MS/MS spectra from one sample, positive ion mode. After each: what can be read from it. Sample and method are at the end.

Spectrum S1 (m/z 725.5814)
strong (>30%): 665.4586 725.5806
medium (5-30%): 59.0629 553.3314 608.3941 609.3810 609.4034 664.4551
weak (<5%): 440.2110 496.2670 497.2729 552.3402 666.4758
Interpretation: Tentative composition C45H77N2O5+. This ion alone may not settle the call. Much of the strong signal is not assigned to this ion. Elutes at 7.5 min.

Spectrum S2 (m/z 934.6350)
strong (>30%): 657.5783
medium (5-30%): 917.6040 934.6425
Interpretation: Tentatively the lipid PI 40:3 (C49H89O13P, [M+NH4]+). Confidence 0.68. Elutes at 6.8 min.
Peak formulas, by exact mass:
657.5783: C43H77O4+
934.6425: C49H93NO13P+ precursor

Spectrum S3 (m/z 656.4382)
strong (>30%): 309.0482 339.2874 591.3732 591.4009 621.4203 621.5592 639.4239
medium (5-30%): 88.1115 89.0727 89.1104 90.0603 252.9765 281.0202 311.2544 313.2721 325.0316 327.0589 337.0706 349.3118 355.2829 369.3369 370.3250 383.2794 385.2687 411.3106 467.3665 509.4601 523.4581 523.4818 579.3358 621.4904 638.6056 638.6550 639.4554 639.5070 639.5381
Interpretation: Tentative composition C35H62NO10+. Elutes at 7.5 min.

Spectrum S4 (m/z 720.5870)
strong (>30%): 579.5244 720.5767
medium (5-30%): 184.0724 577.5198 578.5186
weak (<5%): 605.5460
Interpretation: Likely the lipid PC O-32:0 (C40H82NO7P, [M+H]+). Confidence 0.86. Elutes at 6.9 min.
Peak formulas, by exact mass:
184.0724: C5H15NO4P+
577.5198: C37H69O4+ loss of C3H14NO3P

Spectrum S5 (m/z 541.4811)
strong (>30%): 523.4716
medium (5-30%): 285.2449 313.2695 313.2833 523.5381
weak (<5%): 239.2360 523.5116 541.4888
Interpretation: Tentative composition C33H65O5+. Elutes at 7.4 min.
Peak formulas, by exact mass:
523.4716: C33H63O4+ loss of H2O

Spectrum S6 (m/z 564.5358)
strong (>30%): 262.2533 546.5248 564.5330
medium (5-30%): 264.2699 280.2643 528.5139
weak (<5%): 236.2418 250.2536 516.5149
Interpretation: Tentatively the lipid Cer 36:2;O2 (C36H69NO3, [M+H]+). Confidence 0.58. Elutes at 7.0 min.
Peak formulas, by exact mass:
262.2533: C18H32N+
264.2699: C18H34N+
280.2643: C18H34NO+
516.5149: C35H66NO+ loss of CH4O2
528.5139: C36H66NO+ loss of 2 H2O
546.5248: C36H68NO2+ loss of H2O
564.5330: C36H70NO3+ precursor

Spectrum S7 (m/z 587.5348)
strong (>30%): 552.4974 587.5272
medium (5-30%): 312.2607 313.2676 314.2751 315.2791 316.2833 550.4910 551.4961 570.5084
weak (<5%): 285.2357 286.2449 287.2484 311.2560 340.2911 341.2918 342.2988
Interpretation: Precursor loses H2O + NH3 to 552.4974. Formula candidates: C34H71N2O5+ (score 0.78, explains 51%). If right, neutral C34H67NO5, [M+NH4]+. Assuming C34H71N2O5+: assigned ions: 570.5084 C34H68NO5+, 552.4974 C34H66NO4+, 316.2833 C18H38NO3+, 315.2791 C21H35N2+, 287.2484 C19H31N2+. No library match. Elutes at 7.5 min.

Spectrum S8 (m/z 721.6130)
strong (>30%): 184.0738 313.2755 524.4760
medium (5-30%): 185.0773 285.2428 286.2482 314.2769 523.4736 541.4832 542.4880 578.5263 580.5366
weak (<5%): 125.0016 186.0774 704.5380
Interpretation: Tentative composition C40H84N2O6P+. What was isolated is the M+2 isotope of that ion. Elutes at 6.4 min.

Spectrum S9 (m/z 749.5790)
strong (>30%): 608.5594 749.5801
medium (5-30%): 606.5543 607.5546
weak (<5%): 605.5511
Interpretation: Precursor loses C2H8NO4P to 608.5594. Formula candidates: C40H82N2O8P+ (score 0.22, explains 100%). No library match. Elutes at 7.4 min.

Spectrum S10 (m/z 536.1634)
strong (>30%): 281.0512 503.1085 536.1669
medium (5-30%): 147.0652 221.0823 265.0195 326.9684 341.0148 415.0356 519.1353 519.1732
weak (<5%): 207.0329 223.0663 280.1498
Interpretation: Reads as siloxane background ion. Confidence 0.95. Elutes at 6.9 min.

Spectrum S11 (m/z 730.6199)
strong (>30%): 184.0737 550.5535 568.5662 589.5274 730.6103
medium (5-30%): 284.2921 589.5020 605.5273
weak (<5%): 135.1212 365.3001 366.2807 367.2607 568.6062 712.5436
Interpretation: Precursor loses C6H10O5 to 568.5662, C6H12O6 to 550.5535. No confident formula. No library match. Elutes at 7.1 min.

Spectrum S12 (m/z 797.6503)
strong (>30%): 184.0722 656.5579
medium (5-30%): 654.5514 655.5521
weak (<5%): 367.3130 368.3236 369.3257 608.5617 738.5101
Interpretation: Likely the lipid SM 41:3;O2 (C46H89N2O6P, [M+H]+). Confidence 0.89. Elutes at 7.0 min.
Peak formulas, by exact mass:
184.0722: C5H15NO4P+
655.5521: C38H76N2O4P+ loss of C8H14O2

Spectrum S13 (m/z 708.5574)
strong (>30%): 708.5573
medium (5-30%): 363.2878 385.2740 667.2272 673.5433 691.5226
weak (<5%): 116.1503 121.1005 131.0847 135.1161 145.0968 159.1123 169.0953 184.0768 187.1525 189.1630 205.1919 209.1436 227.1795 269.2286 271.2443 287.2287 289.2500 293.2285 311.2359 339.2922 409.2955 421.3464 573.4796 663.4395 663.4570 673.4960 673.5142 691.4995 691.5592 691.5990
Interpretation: Composition C45H74NO5+; not identified further. A better scan would help confirm this. Confidence 0.92. Elutes at 7.5 min.
Peak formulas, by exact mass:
131.0847: C10H11+
135.1161: C10H15+
189.1630: C14H21+
227.1795: C17H23+
311.2359: C22H31O+
339.2922: C24H37N+•
363.2878: C23H39O3+
385.2740: C25H37O3+
409.2955: C24H41O5+
673.5433: C45H71NO3+•
708.5573: C45H74NO5+ precursor

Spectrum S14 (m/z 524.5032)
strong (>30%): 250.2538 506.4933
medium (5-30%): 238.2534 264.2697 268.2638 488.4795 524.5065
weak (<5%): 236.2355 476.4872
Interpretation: Tentatively the lipid Cer 33:1;O2 (C33H65NO3, [M+H]+). Confidence 0.52. Elutes at 6.5 min.
Peak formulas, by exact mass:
238.2534: C16H32N+
250.2538: C17H32N+
264.2697: C18H34N+
268.2638: C17H34NO+
506.4933: C33H64NO2+ loss of H2O
524.5065: C33H66NO3+ precursor

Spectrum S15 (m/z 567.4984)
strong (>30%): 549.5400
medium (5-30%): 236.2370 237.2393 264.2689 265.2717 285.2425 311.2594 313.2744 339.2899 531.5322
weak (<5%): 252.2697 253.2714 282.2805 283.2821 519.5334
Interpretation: Composition C35H67O5+; not identified further. Much of the strong signal is not assigned to this ion. Elutes at 7.4 min.

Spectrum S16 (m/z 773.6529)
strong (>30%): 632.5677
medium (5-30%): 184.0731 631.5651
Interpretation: Composition C44H90N2O6P+; not identified further. Elutes at 7.4 min.

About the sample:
Method: positive mode QTOF lipidomics
Run type: pooled QC
Study: Metabolomics Workbench ST000678 - GNPS - Functional genomics study on Non Alcoholic fatty liver disease (NAFLD)
Tags: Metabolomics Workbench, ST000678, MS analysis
